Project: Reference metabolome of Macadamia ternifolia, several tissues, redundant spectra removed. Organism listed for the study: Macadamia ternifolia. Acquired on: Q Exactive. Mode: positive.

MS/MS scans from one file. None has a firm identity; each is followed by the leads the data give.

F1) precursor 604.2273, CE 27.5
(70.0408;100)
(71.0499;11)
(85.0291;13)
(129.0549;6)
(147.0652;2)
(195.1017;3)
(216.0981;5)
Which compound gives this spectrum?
Fragments with one fitting formula: 129.0549 C6H9O3+, 85.0291 C4H5O2+.

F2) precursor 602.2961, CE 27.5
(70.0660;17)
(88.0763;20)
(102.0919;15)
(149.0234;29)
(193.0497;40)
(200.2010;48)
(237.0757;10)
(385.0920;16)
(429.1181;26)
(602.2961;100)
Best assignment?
Candidate ion formulas, none certain: C32H44NO10+, score 0.89. If C32H44NO10+: fragments: 429.1181 C22H21O9+, 385.0920 C20H17O8+, 237.0757 C12H13O5+, 200.2010 C12H26NO+, 193.0497 C10H9O4+, 149.0234 C8H5O3+, 102.0919 C5H12NO+, 88.0763 C4H10NO+, 70.0660 C4H8N+.

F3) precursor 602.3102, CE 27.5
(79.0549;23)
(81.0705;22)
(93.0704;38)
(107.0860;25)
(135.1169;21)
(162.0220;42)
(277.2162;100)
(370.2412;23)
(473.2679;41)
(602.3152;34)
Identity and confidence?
C28H48N3O9S+; most likely C28H47N3O9S as [M+H]+. No structure assigned. Class: Carboxylic acids and derivatives. Estimated probability 0.80.
Fragment ions: 602.3152 C28H48N3O9S+ (precursor); 473.2679 C23H41N2O6S+ loss of C5H7NO3; 370.2412 C20H36NO3S+; 277.2162 C18H29O2+; 162.0220 C5H8NO3S+; 135.1169 C10H15+; 107.0860 C8H11+; 93.0704 C7H9+; 81.0705 C6H9+; 79.0549 C6H7+

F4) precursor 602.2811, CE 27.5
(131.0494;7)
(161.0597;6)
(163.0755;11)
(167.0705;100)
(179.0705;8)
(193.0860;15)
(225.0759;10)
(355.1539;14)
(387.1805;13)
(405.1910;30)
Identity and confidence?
Tentatively COc1cc(CC(CO)C(COC2OC(CO)C(O)C(O)C2O)Cc2cc(OC)c(O)c(OC)c2)cc(OC)c1O or a related isomer (C28H40O13, [M+NH4]+). Class: Lignan glycosides. Estimated probability 0.51.
Candidates for C28H40O13 [M+NH4]+, with the chance of each: COc1cc(CC(CO)C(COC2OC(CO)C(O)C(O)C2O)Cc2cc(OC)c(O)c(OC)c2)cc(OC)c1O: 23%; COCC(Cc1cc(OC)c(O)c(OC)c1)C(COC1OC(CO)C(O)C(O)C1O)Cc1cc(O)c(O)c(OC)c1: 4%; COc1cc(CC(CO)C(CO)Cc2cc(OC)c(OC3OC(CO)C(O)C(O)C3O)c(OC)c2)cc(OC)c1O: 3%; not listed: 70%
Fragment ions: 405.1910 C22H29O7+ loss of C6H15NO6; 225.0759 C11H13O5+; 193.0860 C11H13O3+; 179.0705 C10H11O3+; 167.0705 C9H11O3+; 163.0755 C10H11O2+; 161.0597 C10H9O2+; 131.0494 C9H7O+

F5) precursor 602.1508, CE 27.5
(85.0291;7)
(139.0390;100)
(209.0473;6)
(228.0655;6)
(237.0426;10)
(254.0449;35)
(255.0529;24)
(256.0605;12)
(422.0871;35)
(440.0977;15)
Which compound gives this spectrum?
Best ion formula, uncertain: C28H28NO14+. Estimated probability 0.80.
Fragment ions: 440.0977 C22H18NO9+ loss of C6H10O5; 422.0871 C22H16NO8+ loss of C6H12O6; 256.0605 C14H10NO4+; 255.0529 C14H9NO4+•; 254.0449 C14H8NO4+; 228.0655 C13H10NO3+; 139.0390 C7H7O3+; 85.0291 C4H5O2+

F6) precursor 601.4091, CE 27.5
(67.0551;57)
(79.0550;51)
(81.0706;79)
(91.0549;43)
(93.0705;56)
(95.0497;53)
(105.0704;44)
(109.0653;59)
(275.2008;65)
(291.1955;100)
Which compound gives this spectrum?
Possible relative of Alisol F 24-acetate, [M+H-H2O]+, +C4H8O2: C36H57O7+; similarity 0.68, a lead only. Candidate ion formulas, none certain: C36H57O7+, score 0.40. Fragments with one fitting formula: 109.0653 C7H9O+, 105.0704 C8H9+, 95.0497 C6H7O+, 93.0705 C7H9+, 91.0549 C7H7+, 81.0706 C6H9+, 79.0550 C6H7+.

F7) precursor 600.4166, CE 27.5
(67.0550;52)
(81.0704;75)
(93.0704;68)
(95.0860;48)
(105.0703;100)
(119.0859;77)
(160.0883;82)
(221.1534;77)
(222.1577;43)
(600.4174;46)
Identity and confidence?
Fragments with one fitting formula: 119.0859 C9H11+, 105.0703 C8H9+, 95.0860 C7H11+, 93.0704 C7H9+, 81.0704 C6H9+.

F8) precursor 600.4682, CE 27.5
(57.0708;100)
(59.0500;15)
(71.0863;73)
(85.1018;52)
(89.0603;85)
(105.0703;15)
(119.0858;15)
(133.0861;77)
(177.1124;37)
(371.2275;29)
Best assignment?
[M+NH4]+ of C30H62O10; probably Polidocanol, CCCCCCCCCCCCOCCOCCOCCOCCOCCOCCOCCOCCOCCO or a near isomer. Class: Organooxygen compounds. Estimated probability 0.85.
Candidates for C30H62O10 [M+NH4]+, with the chance of each: Polidocanol, CCCCCCCCCCCCOCCOCCOCCOCCOCCOCCOCCOCCOCCO: 85%; not listed: 15%
Fragment ions: 371.2275 C16H35O9+; 177.1124 C8H17O4+; 133.0861 C6H13O3+; 119.0858 C9H11+; 105.0703 C8H9+; 89.0603 C4H9O2+; 85.1018 C6H13+; 71.0863 C5H11+; 59.0500 C3H7O+; 57.0708 C4H9+

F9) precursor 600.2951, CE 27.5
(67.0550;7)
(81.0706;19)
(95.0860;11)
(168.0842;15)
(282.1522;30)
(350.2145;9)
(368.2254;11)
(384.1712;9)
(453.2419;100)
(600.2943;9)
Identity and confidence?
Candidate ion formulas, none certain: C28H46N3O9S+, score 0.21. Fragments with one fitting formula: 95.0860 C7H11+, 81.0706 C6H9+.

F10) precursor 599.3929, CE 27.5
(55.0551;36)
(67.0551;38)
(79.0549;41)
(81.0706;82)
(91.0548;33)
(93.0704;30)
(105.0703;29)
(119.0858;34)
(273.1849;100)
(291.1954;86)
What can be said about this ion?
Candidate ion formulas, none certain: C29H60O10P+, score 0.47; C36H55O7+, score 0.38; C34H56NaO7+, score 0.14. Fragments with one fitting formula: 119.0858 C9H11+, 105.0703 C8H9+, 93.0704 C7H9+, 91.0548 C7H7+, 81.0706 C6H9+, 79.0549 C6H7+.

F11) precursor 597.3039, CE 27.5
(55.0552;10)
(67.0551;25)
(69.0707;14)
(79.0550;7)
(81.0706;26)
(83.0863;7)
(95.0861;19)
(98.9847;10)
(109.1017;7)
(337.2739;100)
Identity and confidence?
Tentatively the lipid LPI 18:2 (C27H49O12P, [M+H]+). Estimated probability 0.59.
Fragment ions: 337.2739 C21H37O3+; 109.1017 C8H13+; 98.9847 H4O4P+; 95.0861 C7H11+; 83.0863 C6H11+; 81.0706 C6H9+; 79.0550 C6H7+; 69.0707 C5H9+; 67.0551 C5H7+; 55.0552 C4H7+

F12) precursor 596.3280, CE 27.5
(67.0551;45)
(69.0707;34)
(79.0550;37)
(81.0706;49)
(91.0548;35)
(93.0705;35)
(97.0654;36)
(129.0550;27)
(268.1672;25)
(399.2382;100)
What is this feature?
C27H50NO13+; most likely C27H46O13 as [M+NH4]+. No structure assigned. Estimated probability 0.87.
Fragment ions: 399.2382 C21H35O7+ loss of C6H15NO6; 268.1672 C15H24O4+•; 129.0550 C6H9O3+; 97.0654 C6H9O+; 93.0705 C7H9+; 91.0548 C7H7+; 81.0706 C6H9+; 79.0550 C6H7+; 69.0707 C5H9+; 67.0551 C5H7+

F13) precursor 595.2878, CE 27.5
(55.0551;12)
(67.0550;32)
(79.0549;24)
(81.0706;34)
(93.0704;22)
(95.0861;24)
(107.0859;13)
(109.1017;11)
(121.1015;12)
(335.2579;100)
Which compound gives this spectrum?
Tentatively the lipid LPI 18:3 (C27H47O12P, [M+H]+). Estimated probability 0.64.
Fragment ions: 335.2579 C21H35O3+; 121.1015 C9H13+; 109.1017 C8H13+; 107.0859 C8H11+; 95.0861 C7H11+; 93.0704 C7H9+; 81.0706 C6H9+; 79.0549 C6H7+; 67.0550 C5H7+; 55.0551 C4H7+

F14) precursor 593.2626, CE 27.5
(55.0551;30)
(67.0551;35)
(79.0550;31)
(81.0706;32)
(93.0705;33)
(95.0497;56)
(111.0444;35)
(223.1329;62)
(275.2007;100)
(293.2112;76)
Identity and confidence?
Candidate ion formulas, none certain: C27H45O12S+, score 0.84. If C27H45O12S+: fragments: 293.2112 C18H29O3+, 275.2007 C18H27O2+, 223.1329 C13H19O3+, 111.0444 C6H7O2+, 95.0497 C6H7O+, 93.0705 C7H9+, 81.0706 C6H9+, 79.0550 C6H7+, 67.0551 C5H7+, 55.0551 C4H7+.

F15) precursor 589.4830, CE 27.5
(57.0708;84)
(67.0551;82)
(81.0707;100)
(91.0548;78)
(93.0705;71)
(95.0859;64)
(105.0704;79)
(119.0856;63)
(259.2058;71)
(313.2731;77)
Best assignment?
C37H65O5+; most likely C37H64O5 as [M+H]+. No structure assigned. Class: Glycerolipids. Estimated probability 0.88.
Fragment ions: 259.2058 C18H27O+; 119.0856 C9H11+; 105.0704 C8H9+; 95.0859 C7H11+; 93.0705 C7H9+; 91.0548 C7H7+; 81.0707 C6H9+; 67.0551 C5H7+; 57.0708 C4H9+
